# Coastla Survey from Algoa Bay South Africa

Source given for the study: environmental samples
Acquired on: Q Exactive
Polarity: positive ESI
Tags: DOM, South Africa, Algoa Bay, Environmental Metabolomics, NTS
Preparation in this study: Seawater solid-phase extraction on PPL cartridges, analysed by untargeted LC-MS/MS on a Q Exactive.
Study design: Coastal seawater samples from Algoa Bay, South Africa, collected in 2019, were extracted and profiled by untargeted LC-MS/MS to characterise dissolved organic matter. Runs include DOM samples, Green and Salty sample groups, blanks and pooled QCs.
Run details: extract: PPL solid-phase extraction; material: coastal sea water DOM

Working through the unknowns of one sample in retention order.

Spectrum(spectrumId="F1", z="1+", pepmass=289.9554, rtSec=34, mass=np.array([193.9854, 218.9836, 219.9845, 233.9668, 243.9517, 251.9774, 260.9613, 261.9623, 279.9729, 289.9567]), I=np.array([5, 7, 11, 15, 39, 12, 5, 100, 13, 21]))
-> Reads as inorganic or metal-containing ion.

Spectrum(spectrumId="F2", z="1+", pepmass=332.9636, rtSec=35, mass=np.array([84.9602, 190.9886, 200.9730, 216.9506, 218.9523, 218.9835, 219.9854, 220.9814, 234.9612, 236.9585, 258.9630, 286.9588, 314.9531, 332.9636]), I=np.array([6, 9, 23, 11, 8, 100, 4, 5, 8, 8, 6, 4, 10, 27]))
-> Reads as inorganic or metal-containing ion.

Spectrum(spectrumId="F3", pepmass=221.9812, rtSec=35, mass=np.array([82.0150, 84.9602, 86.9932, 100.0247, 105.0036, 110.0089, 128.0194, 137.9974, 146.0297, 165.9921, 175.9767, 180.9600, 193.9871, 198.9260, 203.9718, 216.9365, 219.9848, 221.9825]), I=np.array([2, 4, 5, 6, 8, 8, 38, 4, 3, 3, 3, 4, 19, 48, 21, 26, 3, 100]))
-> Neutral losses: H2O to 203.9718, CO to 193.9871. No formula scored well. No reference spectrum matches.

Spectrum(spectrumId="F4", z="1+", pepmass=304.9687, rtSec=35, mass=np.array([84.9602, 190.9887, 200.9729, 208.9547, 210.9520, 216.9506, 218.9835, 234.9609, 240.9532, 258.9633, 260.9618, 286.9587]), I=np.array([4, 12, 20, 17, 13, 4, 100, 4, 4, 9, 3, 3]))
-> Reads as inorganic or metal-containing ion.

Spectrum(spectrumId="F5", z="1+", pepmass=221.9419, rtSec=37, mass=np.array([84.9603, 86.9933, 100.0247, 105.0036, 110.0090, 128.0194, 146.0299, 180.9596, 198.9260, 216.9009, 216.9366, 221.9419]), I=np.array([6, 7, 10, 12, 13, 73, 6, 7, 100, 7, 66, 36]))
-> Reads as metal adduct ion.

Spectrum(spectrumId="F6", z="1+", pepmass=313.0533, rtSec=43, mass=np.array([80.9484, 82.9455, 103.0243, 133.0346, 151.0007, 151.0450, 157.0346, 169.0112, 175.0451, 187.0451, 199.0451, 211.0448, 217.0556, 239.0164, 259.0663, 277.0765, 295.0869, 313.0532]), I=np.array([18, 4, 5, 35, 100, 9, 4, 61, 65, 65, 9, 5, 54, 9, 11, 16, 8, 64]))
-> Neutral losses: HCl to 277.0765, C6H10O5 to 151.0007. No formula scored well. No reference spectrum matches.

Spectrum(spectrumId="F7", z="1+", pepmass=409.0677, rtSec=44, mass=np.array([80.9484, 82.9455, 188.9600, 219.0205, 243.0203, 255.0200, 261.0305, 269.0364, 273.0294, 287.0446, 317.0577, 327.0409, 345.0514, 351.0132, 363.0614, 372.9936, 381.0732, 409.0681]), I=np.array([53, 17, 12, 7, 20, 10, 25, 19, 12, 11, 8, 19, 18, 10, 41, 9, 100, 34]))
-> Neutral losses: CO to 381.0732, CH2O2 + H2O to 345.0514. No formula scored well. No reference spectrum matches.

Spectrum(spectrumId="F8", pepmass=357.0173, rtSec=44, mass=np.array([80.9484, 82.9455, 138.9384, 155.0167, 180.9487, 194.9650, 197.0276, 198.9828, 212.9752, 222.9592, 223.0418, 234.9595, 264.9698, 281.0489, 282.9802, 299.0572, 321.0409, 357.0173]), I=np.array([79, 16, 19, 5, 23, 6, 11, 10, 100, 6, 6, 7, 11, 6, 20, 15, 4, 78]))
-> Reads as inorganic or metal-containing ion.

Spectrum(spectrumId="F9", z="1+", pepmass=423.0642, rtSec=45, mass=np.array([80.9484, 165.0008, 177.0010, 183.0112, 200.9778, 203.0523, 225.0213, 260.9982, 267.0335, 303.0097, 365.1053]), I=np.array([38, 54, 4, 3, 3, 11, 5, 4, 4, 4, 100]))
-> Reads as metal adduct ion.

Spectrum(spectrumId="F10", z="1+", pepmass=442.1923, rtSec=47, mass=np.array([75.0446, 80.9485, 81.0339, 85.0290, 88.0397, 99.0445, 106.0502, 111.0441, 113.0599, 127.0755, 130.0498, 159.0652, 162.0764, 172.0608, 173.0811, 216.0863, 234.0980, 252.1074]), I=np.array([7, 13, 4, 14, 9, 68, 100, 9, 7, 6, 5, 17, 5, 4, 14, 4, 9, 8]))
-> Tentative composition C17H32NO12+.
Assigned peaks: 75.0446 C3H7O2+; 81.0339 C5H5O+; 85.0290 C4H5O2+; 99.0445 C5H7O2+; 111.0441 C6H7O2+; 113.0599 C6H9O2+; 127.0755 C7H11O2+; 159.0652 C7H11O4+; 162.0764 C6H12NO4+; 173.0811 C8H13O4+; 216.0863 C9H14NO5+; 234.0980 C9H16NO6+; 252.1074 C9H18NO7+ (C8H14O5 lost)

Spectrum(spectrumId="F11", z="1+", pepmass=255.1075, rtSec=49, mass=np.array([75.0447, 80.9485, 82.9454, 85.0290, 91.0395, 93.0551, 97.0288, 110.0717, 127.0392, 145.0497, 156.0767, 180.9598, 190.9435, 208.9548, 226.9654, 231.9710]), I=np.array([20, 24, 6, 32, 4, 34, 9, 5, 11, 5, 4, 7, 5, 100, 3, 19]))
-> Likely formula C9H18O8 ([M+H]+, ion C9H19O8+). Some main peaks are unassigned, so the spectrum may be mixed.

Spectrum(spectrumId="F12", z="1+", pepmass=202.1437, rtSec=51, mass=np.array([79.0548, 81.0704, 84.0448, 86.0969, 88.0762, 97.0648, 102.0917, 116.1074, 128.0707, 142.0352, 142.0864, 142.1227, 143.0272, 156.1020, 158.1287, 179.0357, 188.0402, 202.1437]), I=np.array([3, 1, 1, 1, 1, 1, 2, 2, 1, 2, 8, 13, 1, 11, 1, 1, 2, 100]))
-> Tentative composition C10H20NO3+.
Assigned peaks: 79.0548 C6H7+ (C4H13NO3 lost); 81.0704 C6H9+ (C4H11NO3 lost); 84.0448 C4H6NO+ (C6H14O2 lost); 86.0969 C5H12N+ (C5H8O3 lost); 88.0762 C4H10NO+ (C6H10O2 lost); 97.0648 C6H9O+ (C4H11NO2 lost); 102.0917 C5H12NO+ (C5H8O2 lost); 116.1074 C6H14NO+ (C4H6O2 lost); 128.0707 C6H10NO2+ (C4H10O lost); 142.0864 C7H12NO2+ (C3H8O lost); 142.1227 C8H16NO+ (C2H4O2 lost); 156.1020 C8H14NO2+ (C2H6O lost); 202.1437 C10H20NO3+ precursor

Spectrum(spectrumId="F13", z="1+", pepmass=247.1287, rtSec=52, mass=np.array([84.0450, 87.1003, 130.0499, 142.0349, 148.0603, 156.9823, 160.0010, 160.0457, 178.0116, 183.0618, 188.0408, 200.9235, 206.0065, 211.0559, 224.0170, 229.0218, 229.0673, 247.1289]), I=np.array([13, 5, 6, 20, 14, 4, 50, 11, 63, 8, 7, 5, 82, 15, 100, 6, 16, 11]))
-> Composition C10H19N2O5+; not identified further. A better scan would help confirm this. Some main peaks are unassigned, so the spectrum may be mixed.

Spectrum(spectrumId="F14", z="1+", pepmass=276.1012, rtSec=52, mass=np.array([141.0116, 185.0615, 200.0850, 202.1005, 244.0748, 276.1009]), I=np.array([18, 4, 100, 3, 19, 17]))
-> Neutral losses: CH4O to 244.0748. Ranked ion formulas (unconfirmed): C10H18N3O4S+ (95% of fragment height). Top candidate: [M+H]+ of C10H17N3O4S. Assuming C10H18N3O4S+: fragment formulas: 244.0748 C9H14N3O3S+, 200.0850 C8H14N3OS+, 141.0116 C5H5N2OS+. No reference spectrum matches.

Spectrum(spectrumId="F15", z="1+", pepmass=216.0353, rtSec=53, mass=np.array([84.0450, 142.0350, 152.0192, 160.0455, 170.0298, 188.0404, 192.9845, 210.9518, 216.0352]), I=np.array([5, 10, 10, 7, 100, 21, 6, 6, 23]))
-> Neutral losses: CO to 188.0404, CH2O2 to 170.0298. No formula scored well. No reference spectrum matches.

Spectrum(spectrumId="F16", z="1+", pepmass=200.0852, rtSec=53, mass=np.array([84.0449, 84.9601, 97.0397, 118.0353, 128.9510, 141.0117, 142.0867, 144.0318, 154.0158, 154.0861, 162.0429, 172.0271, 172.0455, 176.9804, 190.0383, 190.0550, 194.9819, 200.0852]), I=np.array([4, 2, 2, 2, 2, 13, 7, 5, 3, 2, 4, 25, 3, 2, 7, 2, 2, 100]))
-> Neutral losses: C3H9N to 141.0117. Small ions: 97.0397 C4H5N2O+, 84.0449 C4H6NO+. No formula scored well. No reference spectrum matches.

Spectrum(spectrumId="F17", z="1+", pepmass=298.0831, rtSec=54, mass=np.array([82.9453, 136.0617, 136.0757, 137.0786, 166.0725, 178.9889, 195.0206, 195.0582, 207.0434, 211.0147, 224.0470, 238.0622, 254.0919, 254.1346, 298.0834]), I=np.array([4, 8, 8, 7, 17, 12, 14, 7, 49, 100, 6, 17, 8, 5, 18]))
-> Tentative composition C10H17N3NaO4S+. This ion alone may not settle the call.
Assigned peaks: 136.0757 C8H10NO+ (C2H7N2NaO3S lost); 178.9889 C5H4N2NaO2S+ (C5H13NO2 lost); 195.0206 C6H8N2NaO2S+ (C4H9NO2 lost); 195.0582 C9H11N2OS+ (CH6NNaO3 lost); 207.0434 C6H11N2O4S+ (C4H6NNa lost); 211.0147 C6H8N2NaO3S+ (C4H9NO lost); 224.0470 C7H11N3NaO2S+ (C3H6O2 lost); 238.0622 C8H13N3NaO2S+ (C2H4O2 lost); 298.0834 C10H17N3NaO4S+ precursor

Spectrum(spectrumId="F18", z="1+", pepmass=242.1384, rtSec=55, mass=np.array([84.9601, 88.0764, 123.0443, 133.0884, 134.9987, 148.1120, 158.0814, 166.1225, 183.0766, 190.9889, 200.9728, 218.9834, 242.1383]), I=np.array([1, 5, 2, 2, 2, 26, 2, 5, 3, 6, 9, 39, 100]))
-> Small ions: 166.1225 C10H16NO+, 158.0814 C7H12NO3+, 148.1120 C10H14N+, 123.0443 C7H7O2+. No formula scored well. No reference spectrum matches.

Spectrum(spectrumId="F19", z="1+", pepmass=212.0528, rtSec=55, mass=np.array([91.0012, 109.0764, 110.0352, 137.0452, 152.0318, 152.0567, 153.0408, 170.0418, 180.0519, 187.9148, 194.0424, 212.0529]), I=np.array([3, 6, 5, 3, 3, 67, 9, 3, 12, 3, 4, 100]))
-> Composition C7H11NNaO5+; not identified further. This ion alone may not settle the call.

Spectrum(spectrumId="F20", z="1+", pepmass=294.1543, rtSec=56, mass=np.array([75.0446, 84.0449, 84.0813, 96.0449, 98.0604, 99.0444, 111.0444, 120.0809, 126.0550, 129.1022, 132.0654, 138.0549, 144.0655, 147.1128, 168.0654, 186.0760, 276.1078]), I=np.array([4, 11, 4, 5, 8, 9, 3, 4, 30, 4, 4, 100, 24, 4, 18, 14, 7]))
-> Tentative composition C12H24NO7+.
Assigned peaks: 75.0446 C3H7O2+; 84.0449 C4H6NO+; 84.0813 C5H10N+; 96.0449 C5H6NO+ (C7H18O6 lost); 98.0604 C5H8NO+ (C7H16O6 lost); 99.0444 C5H7O2+ (C7H17NO5 lost); 126.0550 C6H8NO2+ (C6H16O5 lost); 132.0654 C5H10NO3+ (C7H14O4 lost); 138.0549 C7H8NO2+ (C5H16O5 lost); 144.0655 C6H10NO3+ (C6H14O4 lost)

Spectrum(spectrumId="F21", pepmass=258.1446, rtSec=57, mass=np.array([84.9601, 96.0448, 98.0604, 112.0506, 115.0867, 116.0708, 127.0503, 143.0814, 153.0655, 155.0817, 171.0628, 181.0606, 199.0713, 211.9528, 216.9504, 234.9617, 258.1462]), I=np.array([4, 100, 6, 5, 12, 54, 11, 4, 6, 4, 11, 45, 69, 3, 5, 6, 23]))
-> Likely formula C11H19N3O4 ([M+H]+, ion C11H20N3O4+).
Assigned peaks: 96.0448 C5H6NO+ (C6H14N2O3 lost); 98.0604 C5H8NO+ (C6H12N2O3 lost); 112.0506 C4H6N3O+ (C7H14O3 lost); 115.0867 C5H11N2O+ (C6H9NO3 lost); 116.0708 C5H10NO2+ (C6H10N2O2 lost); 127.0503 C5H7N2O2+ (C6H13NO2 lost); 153.0655 C7H9N2O2+ (C4H11NO2 lost); 155.0817 C7H11N2O2+ (C4H9NO2 lost); 181.0606 C8H9N2O3+ (C3H11NO lost); 199.0713 C8H11N2O4+ (C3H9N lost); 258.1462 C11H20N3O4+ precursor

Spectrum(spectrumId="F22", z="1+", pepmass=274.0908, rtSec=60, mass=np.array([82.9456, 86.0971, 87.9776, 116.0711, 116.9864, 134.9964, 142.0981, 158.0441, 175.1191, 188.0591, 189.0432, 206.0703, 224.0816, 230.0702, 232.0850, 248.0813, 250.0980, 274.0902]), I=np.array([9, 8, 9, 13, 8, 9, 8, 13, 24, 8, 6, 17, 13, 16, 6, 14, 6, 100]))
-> Tentative composition C10H13N5NaO3+. This ion alone may not settle the call.

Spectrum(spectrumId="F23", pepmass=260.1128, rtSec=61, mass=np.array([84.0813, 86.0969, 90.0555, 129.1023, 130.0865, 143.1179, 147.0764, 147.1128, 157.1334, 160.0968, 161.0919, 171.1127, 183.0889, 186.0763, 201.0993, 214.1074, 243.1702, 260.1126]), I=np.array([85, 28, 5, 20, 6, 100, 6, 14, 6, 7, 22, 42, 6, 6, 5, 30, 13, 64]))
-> Tentative composition C11H18NO6+.

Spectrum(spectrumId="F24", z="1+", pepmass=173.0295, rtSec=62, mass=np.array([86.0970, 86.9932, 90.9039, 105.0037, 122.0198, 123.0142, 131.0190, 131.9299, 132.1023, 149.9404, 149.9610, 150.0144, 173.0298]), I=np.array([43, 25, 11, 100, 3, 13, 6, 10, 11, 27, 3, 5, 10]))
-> No formula scored well. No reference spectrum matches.

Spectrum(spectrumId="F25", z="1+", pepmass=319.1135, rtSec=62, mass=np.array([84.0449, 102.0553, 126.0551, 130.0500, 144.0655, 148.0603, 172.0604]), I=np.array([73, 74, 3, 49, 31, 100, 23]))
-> [M+H]+ of C12H18N2O8; a weak lead is CC(=O)NC(CCC(=O)O)C(=O)NC(CCC(=O)O)C(=O)O or something close to it.
Assigned peaks: 84.0449 C4H6NO+; 102.0553 C4H8NO2+; 130.0500 C5H8NO3+ (C7H11NO5 lost); 144.0655 C6H10NO3+ (C6H9NO5 lost); 148.0603 C5H10NO4+ (C7H9NO4 lost); 172.0604 C7H10NO4+ (C5H9NO4 lost)
Candidates for C12H18N2O8 [M+H]+, with the chance of each: CC(=O)NC(CCC(=O)O)C(=O)NC(CCC(=O)O)C(=O)O (0.67); something else (0.33)
